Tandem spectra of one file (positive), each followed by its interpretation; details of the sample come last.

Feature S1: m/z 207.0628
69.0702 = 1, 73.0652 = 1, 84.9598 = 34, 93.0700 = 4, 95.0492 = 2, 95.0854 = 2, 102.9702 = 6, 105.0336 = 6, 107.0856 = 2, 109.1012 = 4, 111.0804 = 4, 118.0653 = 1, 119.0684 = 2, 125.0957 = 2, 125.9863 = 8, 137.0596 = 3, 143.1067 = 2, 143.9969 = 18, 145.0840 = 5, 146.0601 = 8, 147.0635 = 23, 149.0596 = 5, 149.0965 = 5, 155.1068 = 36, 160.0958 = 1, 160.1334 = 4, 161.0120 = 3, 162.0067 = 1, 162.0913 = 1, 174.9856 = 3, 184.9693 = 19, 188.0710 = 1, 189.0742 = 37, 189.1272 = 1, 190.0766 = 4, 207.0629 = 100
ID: Best ion formula, uncertain: C9H12NaO4+. Another ion of the same compound would help confirm this. Much of the strong signal is not assigned to this ion. Observed at 1.1 min.

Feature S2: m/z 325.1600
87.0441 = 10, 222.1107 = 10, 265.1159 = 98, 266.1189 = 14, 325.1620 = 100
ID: Best ion formula, uncertain: C15H26NaO6+. This scan alone may not settle the call. Observed at 1.2 min.

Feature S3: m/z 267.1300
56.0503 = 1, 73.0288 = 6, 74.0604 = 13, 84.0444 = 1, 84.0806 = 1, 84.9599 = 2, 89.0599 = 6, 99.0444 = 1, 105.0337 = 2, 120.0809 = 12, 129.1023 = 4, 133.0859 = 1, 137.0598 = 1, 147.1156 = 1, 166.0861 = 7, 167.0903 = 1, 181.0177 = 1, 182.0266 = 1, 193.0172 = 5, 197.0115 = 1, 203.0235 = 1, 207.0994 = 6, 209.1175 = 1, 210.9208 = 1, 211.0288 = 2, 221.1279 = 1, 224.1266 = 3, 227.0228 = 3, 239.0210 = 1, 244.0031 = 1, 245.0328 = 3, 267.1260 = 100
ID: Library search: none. No confident formula. Small ions: 89.0599 C4H9O2+, 84.0806 C5H10N+, 84.0444 C4H6NO+, 74.0604 C3H8NO+, 73.0288 C3H5O2+, 56.0503 C3H6N+. Often a marker: 89.0599 (polyethylene glycol unit); isomers are possible. Observed at 1.0 min.

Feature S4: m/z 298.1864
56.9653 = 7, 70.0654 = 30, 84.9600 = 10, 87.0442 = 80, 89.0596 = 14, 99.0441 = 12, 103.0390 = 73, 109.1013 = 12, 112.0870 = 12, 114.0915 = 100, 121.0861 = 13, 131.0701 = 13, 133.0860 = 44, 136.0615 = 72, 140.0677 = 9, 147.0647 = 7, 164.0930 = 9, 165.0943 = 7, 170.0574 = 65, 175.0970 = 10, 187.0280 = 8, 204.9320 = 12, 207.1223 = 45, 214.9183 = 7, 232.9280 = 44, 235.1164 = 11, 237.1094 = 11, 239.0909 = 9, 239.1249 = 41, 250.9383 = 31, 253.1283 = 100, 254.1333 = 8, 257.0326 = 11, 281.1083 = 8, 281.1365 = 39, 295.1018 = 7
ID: Best ion formula, uncertain: C12H28NO7+. This scan alone may not settle the call. Observed at 1.1 min.
Peaks:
  87.0442: C4H7O2+
  89.0596: C4H9O2+
  99.0441: C5H7O2+
  103.0390: C4H7O3+
  109.1013: C8H13+
  121.0861: C5H13O3+
  131.0701: C6H11O3+
  133.0860: C6H13O3+
  147.0647: C6H11O4+
  164.0930: C6H14NO4+
  207.1223: C9H19O5+ (C3H9NO2 lost)
  235.1164: C10H19O6+ (C2H9NO lost)
  253.1283: C10H21O7+ (C2H7N lost)

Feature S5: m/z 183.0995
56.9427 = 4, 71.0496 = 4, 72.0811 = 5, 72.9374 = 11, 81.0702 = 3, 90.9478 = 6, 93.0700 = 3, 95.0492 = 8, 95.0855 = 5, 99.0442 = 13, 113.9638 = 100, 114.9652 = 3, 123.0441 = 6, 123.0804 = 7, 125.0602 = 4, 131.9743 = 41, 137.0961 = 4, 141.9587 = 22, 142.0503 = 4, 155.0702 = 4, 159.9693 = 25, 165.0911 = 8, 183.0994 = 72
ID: Composition C6H11N6O+; not identified further. This scan alone may not settle the call. Much of the strong signal is not assigned to this ion. Observed at 1.1 min.

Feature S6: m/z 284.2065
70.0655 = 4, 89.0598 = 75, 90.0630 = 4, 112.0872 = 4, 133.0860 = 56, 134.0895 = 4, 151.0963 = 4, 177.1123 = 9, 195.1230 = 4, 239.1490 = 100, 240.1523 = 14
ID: [M+NH4]+ of C12H26O6; best candidate, uncertain: 3,6,9,12,15-Pentaoxaheptadecan-1-ol, CCOCCOCCOCCOCCOCCO. Class: Organooxygen compounds. Observed at 1.1 min.
Peaks:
  89.0598: C4H9O2+
  133.0860: C6H13O3+
  151.0963: C6H15O4+
  239.1490: C10H23O6+ (C2H7N lost)
Chance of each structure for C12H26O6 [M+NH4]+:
  3,6,9,12,15-Pentaoxaheptadecan-1-ol, CCOCCOCCOCCOCCOCCO: 55%
  none of these: 45%

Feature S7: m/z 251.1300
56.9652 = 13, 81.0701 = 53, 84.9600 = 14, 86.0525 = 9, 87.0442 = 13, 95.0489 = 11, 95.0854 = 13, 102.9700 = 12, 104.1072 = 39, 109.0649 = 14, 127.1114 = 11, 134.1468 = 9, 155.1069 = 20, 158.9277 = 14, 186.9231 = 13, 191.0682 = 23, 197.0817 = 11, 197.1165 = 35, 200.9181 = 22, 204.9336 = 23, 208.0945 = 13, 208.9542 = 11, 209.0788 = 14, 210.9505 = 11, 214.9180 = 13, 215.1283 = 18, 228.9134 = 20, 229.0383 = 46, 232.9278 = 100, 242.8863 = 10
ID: Best ion formula, uncertain: C14H19O4+. The call may need more than this one scan. Observed at 1.1 min.

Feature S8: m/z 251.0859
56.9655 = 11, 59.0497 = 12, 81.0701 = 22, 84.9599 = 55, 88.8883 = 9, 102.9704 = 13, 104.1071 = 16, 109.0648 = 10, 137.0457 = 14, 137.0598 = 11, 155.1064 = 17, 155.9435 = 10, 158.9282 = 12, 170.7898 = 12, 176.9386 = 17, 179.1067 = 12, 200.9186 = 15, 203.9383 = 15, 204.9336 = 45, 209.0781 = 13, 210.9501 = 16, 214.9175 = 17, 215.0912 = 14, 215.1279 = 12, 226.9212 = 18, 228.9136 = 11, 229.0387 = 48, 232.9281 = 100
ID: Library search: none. No confident formula. Small ions: 81.0701 C6H9+, 59.0497 C3H7O+. Observed at 1.2 min.

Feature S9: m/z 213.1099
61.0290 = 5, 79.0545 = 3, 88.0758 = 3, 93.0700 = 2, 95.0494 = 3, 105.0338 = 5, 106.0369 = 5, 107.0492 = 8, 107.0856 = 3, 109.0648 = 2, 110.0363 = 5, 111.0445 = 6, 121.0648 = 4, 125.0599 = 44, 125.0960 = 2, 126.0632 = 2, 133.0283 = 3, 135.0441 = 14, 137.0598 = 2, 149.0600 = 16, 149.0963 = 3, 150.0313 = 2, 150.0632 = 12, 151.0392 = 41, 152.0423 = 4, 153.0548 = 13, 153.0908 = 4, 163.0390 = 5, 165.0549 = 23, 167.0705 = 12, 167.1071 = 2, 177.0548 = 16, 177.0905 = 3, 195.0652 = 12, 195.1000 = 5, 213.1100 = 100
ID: Best ion formula, uncertain: C9H18NaO4+. The call may need more than this one scan. Much of the strong signal is not assigned to this ion. Observed at 1.0 min.

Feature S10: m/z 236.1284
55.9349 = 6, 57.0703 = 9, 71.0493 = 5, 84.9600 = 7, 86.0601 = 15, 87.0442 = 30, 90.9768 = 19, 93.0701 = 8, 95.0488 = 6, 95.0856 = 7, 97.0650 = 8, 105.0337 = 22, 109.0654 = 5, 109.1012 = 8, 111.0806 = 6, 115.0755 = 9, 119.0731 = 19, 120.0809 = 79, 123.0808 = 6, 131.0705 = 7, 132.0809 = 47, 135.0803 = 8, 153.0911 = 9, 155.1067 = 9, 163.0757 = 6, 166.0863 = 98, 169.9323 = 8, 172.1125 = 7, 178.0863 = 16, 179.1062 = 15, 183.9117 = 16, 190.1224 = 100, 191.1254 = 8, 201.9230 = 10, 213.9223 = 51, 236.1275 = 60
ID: [M+H]+ of C13H17NO3; best candidate, uncertain: 2-(3-oxobutylamino)-3-phenylpropanoic acid, CC(=O)CCNC(Cc1ccccc1)C(=O)O. Class: Carboxylic acids and derivatives. Observed at 1.1 min.
Peaks:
  57.0703: C4H9+
  71.0493: C4H7O+
  86.0601: C4H8NO+
  87.0442: C4H7O2+
  93.0701: C7H9+
  95.0488: C6H7O+
  95.0856: C7H11+
  97.0650: C6H9O+
  105.0337: C7H5O+
  109.0654: C7H9O+
  109.1012: C8H13+
  111.0806: C7H11O+
  115.0755: C6H11O2+
  120.0809: C8H10N+
  123.0808: C8H11O+
  131.0705: C6H11O3+
  132.0809: C9H10N+
  135.0803: C9H11O+
  153.0911: C9H13O2+ (C4H5NO lost)
  155.1067: C9H15O2+ (C4H3NO lost)
  163.0757: C10H11O2+ (C3H7NO lost)
  166.0863: C9H12NO2+ (C4H6O lost)
  172.1125: C12H14N+ (CH2O2 + H2O lost)
  178.0863: C10H12NO2+ (C3H6O lost)
  179.1062: C11H15O2+ (C2H3NO lost)
  190.1224: C12H16NO+ (CH2O2 lost)
  236.1275: C13H18NO3+ precursor
Chance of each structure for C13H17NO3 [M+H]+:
  2-(3-oxobutylamino)-3-phenylpropanoic acid, CC(=O)CCNC(Cc1ccccc1)C(=O)O: 59%
  none of these: 41%

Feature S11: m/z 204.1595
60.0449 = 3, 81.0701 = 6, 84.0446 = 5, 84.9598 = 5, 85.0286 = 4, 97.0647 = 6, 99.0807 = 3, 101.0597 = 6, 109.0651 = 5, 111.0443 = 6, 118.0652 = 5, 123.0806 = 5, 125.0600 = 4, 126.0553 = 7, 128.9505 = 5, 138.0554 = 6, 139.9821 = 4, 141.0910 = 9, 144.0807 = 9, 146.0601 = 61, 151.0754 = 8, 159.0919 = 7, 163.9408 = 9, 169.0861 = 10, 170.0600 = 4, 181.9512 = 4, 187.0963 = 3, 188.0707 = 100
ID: Best ion formula, uncertain: C10H22NO3+. This scan alone may not settle the call. Much of the strong signal is not assigned to this ion. Observed at 1.1 min.

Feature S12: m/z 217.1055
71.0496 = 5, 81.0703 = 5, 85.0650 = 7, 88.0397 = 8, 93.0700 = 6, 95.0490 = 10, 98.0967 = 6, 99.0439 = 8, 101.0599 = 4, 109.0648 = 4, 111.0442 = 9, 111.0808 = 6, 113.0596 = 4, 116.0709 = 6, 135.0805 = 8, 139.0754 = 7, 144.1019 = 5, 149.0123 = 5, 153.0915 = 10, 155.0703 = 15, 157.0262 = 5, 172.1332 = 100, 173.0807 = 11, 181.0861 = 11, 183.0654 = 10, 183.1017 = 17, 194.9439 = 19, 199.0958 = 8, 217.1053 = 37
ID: Best ion formula, uncertain: C10H17O5+. This scan alone may not settle the call. Much of the strong signal is not assigned to this ion. Observed at 1.1 min.

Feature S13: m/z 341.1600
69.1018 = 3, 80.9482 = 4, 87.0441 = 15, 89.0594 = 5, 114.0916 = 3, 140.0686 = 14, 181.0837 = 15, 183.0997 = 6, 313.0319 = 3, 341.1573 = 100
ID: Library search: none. Formula candidates: C18H21N4O3+ (77% of fragment height). Small ions: 89.0594 C4H9O2+, 87.0441 C4H7O2+. Often a marker: 89.0594 (polyethylene glycol unit); isomers are possible. Observed at 1.1 min.

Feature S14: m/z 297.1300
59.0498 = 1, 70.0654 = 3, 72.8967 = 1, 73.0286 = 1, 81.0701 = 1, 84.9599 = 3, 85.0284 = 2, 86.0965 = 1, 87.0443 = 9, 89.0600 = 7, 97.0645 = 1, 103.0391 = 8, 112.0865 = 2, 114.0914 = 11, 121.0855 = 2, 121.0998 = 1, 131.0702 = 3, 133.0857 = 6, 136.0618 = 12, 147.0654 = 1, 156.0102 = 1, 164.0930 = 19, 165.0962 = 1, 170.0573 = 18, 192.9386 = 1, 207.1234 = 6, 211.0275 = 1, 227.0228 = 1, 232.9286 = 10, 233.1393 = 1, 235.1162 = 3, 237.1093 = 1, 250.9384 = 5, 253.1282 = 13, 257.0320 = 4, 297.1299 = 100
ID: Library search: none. No confident formula. Small ions: 121.0855 C5H13O3+, 103.0391 C4H7O3+, 89.0600 C4H9O2+, 87.0443 C4H7O2+, 85.0284 C4H5O2+, 81.0701 C6H9+, 70.0654 C4H8N+. Often a marker: 89.0600 (polyethylene glycol unit), 70.0654 (proline immonium); isomers are possible. Observed at 1.0 min.

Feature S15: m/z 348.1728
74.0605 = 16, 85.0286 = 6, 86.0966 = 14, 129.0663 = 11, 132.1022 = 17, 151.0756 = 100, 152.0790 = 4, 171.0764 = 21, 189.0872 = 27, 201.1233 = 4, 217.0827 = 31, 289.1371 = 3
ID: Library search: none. No confident formula. Small ions: 86.0966 C5H12N+, 85.0286 C4H5O2+, 74.0605 C3H8NO+. Observed at 1.0 min.

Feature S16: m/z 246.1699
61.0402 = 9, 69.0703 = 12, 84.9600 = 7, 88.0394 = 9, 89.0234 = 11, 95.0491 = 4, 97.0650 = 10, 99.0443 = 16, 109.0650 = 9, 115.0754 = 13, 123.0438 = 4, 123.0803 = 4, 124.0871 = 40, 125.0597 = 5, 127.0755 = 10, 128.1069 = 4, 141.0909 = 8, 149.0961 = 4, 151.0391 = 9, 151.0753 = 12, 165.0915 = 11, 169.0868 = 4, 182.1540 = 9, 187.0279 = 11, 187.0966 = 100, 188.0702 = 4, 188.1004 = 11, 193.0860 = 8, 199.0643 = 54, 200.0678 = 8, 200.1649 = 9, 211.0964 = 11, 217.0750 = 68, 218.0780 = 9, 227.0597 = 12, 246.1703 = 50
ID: Likely formula C12H24NO4 ([M]+, ion C12H24NO4+). Observed at 1.0 min.
Peaks:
  69.0703: C5H9+
  88.0394: C3H6NO2+
  89.0234: C3H5O3+
  95.0491: C6H7O+
  97.0650: C6H9O+
  99.0443: C5H7O2+
  109.0650: C7H9O+
  115.0754: C6H11O2+
  123.0438: C7H7O2+
  123.0803: C8H11O+
  125.0597: C7H9O2+
  127.0755: C7H11O2+
  141.0909: C8H13O2+
  149.0961: C10H13O+ (C2H11NO3 lost)
  151.0753: C9H11O2+ (C3H13NO2 lost)
  165.0915: C10H13O2+ (C2H11NO2 lost)
  169.0868: C9H13O3+ (C3H11NO lost)
  182.1540: C11H20NO+ (CH2O2 + H2O lost)
  187.0966: C9H15O4+ (C3H9N lost)
  200.1649: C11H22NO2+ (CH2O2 lost)
  246.1703: C12H24NO4+ precursor
Chance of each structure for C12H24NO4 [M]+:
  2-(6-carboxyhexanoyloxy)ethyl-trimethylazanium, C[N+](C)(C)CCOC(=O)CCCCCC(=O)O (in silico): 12%
  none of these: 88%

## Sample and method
Organism: Homo sapiens
Mass spectrometer: Q Exactive
Sample metadata: material: oral cavity swab; extract: ethanol-water (9:1); method: C18 reverse phase, positive ESI, Q Exactive; time: day 5
Repository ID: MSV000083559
